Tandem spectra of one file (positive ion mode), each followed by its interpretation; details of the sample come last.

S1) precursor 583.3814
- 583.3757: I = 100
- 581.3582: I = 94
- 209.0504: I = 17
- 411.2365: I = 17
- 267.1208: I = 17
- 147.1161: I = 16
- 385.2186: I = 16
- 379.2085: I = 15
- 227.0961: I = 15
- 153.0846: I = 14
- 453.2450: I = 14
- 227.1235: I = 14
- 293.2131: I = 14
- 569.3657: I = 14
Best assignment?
Fragments with one fitting formula: 147.1161 C11H15+. Observed at 344 s.

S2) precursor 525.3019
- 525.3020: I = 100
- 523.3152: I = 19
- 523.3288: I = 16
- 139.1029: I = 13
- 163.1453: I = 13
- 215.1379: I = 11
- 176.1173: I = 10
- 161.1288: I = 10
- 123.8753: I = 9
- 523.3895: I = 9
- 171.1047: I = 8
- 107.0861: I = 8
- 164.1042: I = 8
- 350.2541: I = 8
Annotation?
Best ion formula, uncertain: C26H46NaO9+. The call may need more than this one scan. Observed at 347 s.

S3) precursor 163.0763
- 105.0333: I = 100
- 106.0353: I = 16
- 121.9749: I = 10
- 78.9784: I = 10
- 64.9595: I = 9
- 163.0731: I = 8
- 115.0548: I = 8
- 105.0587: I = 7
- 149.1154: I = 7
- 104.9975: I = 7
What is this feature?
Best ion formula, uncertain: C10H11O2+. This scan alone may not settle the call. Confidence 0.87. Observed at 352 s.
Chance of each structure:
- Allyl benzoate, C=CCOC(=O)c1ccccc1 as [M+H]+: 0.30
- Benzoylacetone, CC(=O)CC(=O)c1ccccc1 as [M+H]+: 0.09
- 3-hydroxypropyl benzoate, O=C(OCCCO)c1ccccc1 as [M+H-H2O]+: 0.05
- other: 0.56
Peak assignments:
- 105.0333 = C7H5O+ (C3H6O lost)
- 115.0548 = C9H7+ (CH4O2 lost)

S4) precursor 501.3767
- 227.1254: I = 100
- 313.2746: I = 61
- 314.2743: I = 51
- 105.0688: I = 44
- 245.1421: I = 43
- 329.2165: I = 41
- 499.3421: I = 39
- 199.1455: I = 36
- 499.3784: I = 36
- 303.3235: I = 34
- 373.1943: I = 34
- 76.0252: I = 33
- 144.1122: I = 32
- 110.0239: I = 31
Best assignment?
Fragments with one fitting formula: 144.1122 C6H14N3O+, 110.0239 C5H4NO2+. Observed at 357 s.

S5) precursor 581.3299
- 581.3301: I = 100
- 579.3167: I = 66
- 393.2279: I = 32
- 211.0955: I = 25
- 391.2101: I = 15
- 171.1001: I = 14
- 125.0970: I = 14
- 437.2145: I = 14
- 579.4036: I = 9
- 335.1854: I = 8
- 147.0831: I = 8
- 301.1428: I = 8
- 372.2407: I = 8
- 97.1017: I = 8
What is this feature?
Composition C29H50NaO10+; not identified further. Class: Glycerolipids. Confidence 0.97. Observed at 360 s.
Peak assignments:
- 97.1017 = C7H13+
- 125.0970 = C8H13O+
- 171.1001 = C7H16NaO3+
- 211.0955 = C11H15O4+
- 335.1854 = C19H27O5+
- 391.2101 = C20H32NaO6+
- 393.2279 = C22H33O6+
- 437.2145 = C21H34NaO8+
- 581.3301 = precursor

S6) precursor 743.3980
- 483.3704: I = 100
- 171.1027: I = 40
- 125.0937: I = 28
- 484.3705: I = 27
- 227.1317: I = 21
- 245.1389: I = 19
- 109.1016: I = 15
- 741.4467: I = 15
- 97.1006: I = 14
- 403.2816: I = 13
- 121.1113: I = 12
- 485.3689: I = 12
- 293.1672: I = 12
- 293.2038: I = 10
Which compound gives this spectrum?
Probably PI 25:1;O2, C34H63O15P, as [M+H]+. Confidence 0.83. Observed at 360 s.
Peak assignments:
- 97.1006 = C7H13+
- 109.1016 = C8H13+
- 245.1389 = C12H21O5+
- 403.2816 = C25H39O4+
- 483.3704 = C28H51O6+

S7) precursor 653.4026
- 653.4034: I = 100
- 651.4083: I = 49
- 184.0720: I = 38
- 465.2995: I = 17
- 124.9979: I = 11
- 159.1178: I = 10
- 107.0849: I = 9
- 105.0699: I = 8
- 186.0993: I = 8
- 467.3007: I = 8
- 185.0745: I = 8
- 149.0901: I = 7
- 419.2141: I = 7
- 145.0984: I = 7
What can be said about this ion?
Fragments with one fitting formula: 159.1178 C12H15+, 107.0849 C8H11+, 105.0699 C8H9+. Observed at 361 s.

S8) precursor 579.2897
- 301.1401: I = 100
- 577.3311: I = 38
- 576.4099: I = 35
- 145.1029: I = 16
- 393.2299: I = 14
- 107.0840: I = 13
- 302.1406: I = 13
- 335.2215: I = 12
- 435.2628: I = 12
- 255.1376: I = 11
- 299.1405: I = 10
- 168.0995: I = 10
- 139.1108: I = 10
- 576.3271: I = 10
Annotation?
Best ion formula, uncertain: C32H44NaO8+. This scan alone may not settle the call. Confidence 0.79. Observed at 364 s.
Peak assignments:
- 139.1108 = C9H15O+
- 255.1376 = C17H19O2+
- 299.1405 = C20H20NaO+
- 301.1401 = C16H22NaO4+
- 335.2215 = C20H31O4+

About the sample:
Study organism: Homo sapiens
Acquired on: maXis
Preparation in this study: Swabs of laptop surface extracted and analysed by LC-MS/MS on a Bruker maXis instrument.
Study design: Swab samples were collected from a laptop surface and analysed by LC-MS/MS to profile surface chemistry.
Setting: laptop surface
Material: laptop surface swab
Study: laptop v3
Tags: Laptop
